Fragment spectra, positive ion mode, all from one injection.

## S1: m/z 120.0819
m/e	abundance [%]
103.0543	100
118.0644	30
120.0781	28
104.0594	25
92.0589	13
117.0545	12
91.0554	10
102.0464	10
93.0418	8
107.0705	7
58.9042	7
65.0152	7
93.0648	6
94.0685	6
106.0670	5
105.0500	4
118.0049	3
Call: The ion is C8H10N+. A better scan would help confirm this. (p = 0.97). Observed at 34 s.
Fragment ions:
- 106.0670 C7H8N+ loss of CH2
- 103.0543 C8H7+ loss of NH3
- 91.0554 C7H7+ loss of CH3N

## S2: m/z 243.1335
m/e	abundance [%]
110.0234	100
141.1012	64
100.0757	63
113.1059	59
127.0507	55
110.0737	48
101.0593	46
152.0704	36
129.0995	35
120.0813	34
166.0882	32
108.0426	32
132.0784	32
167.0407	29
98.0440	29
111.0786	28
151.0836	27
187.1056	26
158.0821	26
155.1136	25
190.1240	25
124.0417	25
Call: Ion formula probably C11H19N2O4+. A better scan would help confirm this. (p = 0.73). Observed at 37 s.
Fragment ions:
- 187.1056 C8H15N2O3+ loss of C3H4O
- 166.0882 C9H12NO2+ loss of C2H7NO2
- 158.0821 C7H12NO3+ loss of C4H7NO
- 152.0704 C8H10NO2+ loss of C3H9NO2
- 141.1012 C7H13N2O+
- 127.0507 C5H7N2O2+
- 120.0813 C8H10N+
- 113.1059 C6H13N2+
- 111.0786 C7H11O+
- 110.0234 C5H4NO2+
- 108.0426 C6H6NO+
- 101.0593 C5H9O2+
- 100.0757 C5H10NO+

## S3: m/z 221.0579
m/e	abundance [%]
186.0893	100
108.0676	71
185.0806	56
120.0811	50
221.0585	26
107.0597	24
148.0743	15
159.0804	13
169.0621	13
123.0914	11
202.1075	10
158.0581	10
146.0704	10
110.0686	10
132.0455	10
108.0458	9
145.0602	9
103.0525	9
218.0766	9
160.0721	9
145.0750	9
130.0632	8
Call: Ion C10H10ClN4+, likely [M+H]+ of C10H9ClN4; structure open. A better scan would help confirm this. (p = 0.75). Observed at 38 s.
Ranked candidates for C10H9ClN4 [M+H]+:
- 16% 4-N-(6-chloropyridazin-3-yl)benzene-1,4-diamine, Nc1ccc(Nc2ccc(Cl)nn2)cc1
- 84% something else
Fragment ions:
- 221.0585 C10H10ClN4+ (precursor)
- 185.0806 C10H9N4+ loss of HCl
- 146.0704 C8H8N3+ loss of C2H2ClN
- 145.0750 C9H9N2+ loss of CHClN2
- 120.0811 C8H10N+
- 107.0597 C6H7N2+
- 103.0525 C8H7+

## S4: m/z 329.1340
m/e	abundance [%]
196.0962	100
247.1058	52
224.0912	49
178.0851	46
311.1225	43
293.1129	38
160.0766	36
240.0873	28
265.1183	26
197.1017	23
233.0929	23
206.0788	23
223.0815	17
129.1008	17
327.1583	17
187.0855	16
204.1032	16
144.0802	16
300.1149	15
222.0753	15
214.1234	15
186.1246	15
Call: Ion C14H21N2O7+, likely [M+H]+ of C14H20N2O7; structure open. (p = 0.86). Observed at 42 s.
Fragment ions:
- 311.1225 C14H19N2O6+ loss of H2O
- 293.1129 C14H17N2O5+ loss of 2 H2O
- 265.1183 C13H17N2O4+ loss of CH2O2 + H2O
- 247.1058 C13H15N2O3+ loss of CH6O4
- 240.0873 C11H14NO5+ loss of C3H7NO2
- 233.0929 C12H13N2O3+ loss of C2H8O4
- 224.0912 C11H14NO4+
- 223.0815 C8H15O7+
- 222.0753 C11H12NO4+
- 204.1032 C12H14NO2+
- 196.0962 C10H14NO3+
- 187.0855 C11H11N2O+
- 178.0851 C10H12NO2+
- 160.0766 C10H10NO+
- 144.0802 C10H10N+
- 129.1008 C6H13N2O+

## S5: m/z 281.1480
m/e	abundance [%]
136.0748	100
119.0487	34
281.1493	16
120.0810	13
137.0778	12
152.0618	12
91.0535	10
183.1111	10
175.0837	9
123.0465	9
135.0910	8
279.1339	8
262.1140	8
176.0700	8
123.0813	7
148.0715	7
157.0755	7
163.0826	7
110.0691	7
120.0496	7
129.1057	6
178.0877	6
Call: Ion C14H21N2O4+, likely [M+H]+ of C14H20N2O4; structure open. Likely class: Carboxylic acids and derivatives. (p = 0.80). Observed at 43 s.
Ranked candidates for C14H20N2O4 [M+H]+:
- 4% CC(N)C(C)C(=O)NC(Cc1ccc(O)cc1)C(=O)O
- 3% CNCC(C)C(=O)NC(Cc1ccc(O)cc1)C(=O)O
- 3% 2-(3-aminopentanoylamino)-3-(4-hydroxyphenyl)propanoic acid, CCC(N)CC(=O)NC(Cc1ccc(O)cc1)C(=O)O
- 90% something else
Fragment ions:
- 281.1493 C14H21N2O4+ (precursor)
- 183.1111 C9H15N2O2+ loss of C5H6O2
- 178.0877 C10H12NO2+
- 176.0700 C10H10NO2+
- 136.0748 C8H10NO+
- 135.0910 C8H11N2+
- 123.0813 C8H11O+
- 120.0810 C8H10N+
- 119.0487 C8H7O+
- 91.0535 C7H7+

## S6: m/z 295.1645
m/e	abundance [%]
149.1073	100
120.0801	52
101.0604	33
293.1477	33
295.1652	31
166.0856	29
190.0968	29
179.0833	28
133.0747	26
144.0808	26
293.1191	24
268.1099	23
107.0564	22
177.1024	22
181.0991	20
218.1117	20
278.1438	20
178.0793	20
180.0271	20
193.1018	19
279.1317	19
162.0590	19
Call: Neutral losses: C6H10O4 to 149.1073. Tentative formulas, best first: C15H23N2O4+ (score 0.34, explains 78%). Observed at 47 s.

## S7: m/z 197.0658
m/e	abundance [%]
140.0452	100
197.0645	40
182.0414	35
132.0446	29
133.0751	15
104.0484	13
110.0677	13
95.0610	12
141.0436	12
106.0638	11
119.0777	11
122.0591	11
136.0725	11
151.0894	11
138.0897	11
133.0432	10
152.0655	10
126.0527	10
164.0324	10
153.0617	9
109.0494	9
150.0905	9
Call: Tentatively 1,7-dimethyluric acid, Cn1c(=O)[nH]c2[nH]c(=O)n(C)c2c1=O (C7H8N4O3, [M+H]+). (p = 0.56). Observed at 52 s.
Ranked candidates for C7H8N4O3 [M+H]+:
- 56% 1,7-dimethyluric acid, Cn1c(=O)[nH]c2[nH]c(=O)n(C)c2c1=O
- 44% something else
Fragment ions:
- 140.0452 C5H6N3O2+ loss of C2H3NO
- 109.0494 C4H5N4+ loss of C3H4O3
- 95.0610 C5H7N2+

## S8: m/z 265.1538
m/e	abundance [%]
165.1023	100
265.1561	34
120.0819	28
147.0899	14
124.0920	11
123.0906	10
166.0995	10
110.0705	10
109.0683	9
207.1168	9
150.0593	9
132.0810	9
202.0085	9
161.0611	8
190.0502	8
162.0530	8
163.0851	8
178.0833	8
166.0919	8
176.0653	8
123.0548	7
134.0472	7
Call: Ion C14H21N2O3+, likely [M+H]+ of C14H20N2O3; structure open. A better scan would help confirm this. (p = 0.74). Observed at 57 s.
Fragment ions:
- 265.1561 C14H21N2O3+ (precursor)
- 165.1023 C9H13N2O+
- 163.0851 C9H11N2O+
- 161.0611 C10H9O2+
- 147.0899 C9H11N2+
- 132.0810 C9H10N+
- 123.0906 C7H11N2+
- 123.0548 C6H7N2O+
- 120.0819 C8H10N+

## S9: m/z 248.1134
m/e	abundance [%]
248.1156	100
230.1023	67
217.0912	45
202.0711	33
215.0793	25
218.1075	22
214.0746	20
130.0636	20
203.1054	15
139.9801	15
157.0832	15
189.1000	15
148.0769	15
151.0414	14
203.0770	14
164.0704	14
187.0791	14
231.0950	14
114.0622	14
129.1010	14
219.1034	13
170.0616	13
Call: Neutral losses: H2O to 230.1023, C2H6O to 202.0711. Observed at 61 s.

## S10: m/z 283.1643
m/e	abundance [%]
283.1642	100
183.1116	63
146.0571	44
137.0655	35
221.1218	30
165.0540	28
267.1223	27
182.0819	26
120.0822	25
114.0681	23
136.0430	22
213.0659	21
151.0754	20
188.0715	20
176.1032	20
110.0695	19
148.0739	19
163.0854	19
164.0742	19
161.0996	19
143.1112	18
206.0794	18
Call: Not annotated. Observed at 62 s.

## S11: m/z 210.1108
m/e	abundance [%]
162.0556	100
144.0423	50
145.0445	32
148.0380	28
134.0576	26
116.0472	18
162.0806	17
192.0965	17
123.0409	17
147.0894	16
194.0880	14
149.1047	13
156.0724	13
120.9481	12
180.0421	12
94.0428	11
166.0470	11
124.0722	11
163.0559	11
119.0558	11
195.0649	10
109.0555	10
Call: The ion is C11H16NO3+. A better scan would help confirm this. Much of the strong signal is not assigned to this ion. Observed at 65 s.

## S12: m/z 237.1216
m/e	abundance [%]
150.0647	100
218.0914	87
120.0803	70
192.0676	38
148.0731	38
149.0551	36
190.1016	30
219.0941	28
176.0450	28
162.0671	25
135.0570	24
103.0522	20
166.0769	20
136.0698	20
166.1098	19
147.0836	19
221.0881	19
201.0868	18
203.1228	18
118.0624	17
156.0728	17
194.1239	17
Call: Ion formula probably C12H17N2O3+. A better scan would help confirm this. Much of the strong signal is not assigned to this ion. Observed at 67 s.

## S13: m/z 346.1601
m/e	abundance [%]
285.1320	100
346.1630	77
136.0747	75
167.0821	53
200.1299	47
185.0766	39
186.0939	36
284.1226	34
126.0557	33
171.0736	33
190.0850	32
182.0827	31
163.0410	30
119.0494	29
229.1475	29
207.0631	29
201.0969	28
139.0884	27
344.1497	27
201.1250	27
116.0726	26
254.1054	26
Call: Ion formula probably C19H24NO5+. A better scan would help confirm this. Observed at 69 s.

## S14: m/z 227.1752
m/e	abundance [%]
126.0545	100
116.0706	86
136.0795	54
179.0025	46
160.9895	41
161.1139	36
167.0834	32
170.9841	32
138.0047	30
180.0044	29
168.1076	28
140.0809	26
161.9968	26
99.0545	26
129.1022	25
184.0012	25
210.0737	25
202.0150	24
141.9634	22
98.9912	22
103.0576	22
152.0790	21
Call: Ion formula probably C12H23N2O2+. Much of the strong signal is not assigned to this ion. Observed at 76 s.

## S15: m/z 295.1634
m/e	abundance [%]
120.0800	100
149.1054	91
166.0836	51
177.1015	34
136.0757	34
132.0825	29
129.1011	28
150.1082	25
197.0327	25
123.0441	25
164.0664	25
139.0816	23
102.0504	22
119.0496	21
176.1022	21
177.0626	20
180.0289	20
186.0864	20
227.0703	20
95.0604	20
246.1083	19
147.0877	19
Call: Ion C15H23N2O4+, likely [M+H]+ of C15H22N2O4; structure open. A better scan would help confirm this. (p = 0.71). Observed at 79 s.
Fragment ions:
- 180.0289 C8H6NO4+
- 177.1015 C10H13N2O+
- 136.0757 C8H10NO+
- 132.0825 C9H10N+
- 129.1011 C6H13N2O+
- 123.0441 C7H7O2+
- 120.0800 C8H10N+
- 119.0496 C8H7O+
- 95.0604 C5H7N2+

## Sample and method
Organism: Homo sapiens
Mass spectrometer: maXis
Study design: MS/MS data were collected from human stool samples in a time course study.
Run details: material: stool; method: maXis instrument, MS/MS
Study: Human Stool Study from Human Stool
MassIVE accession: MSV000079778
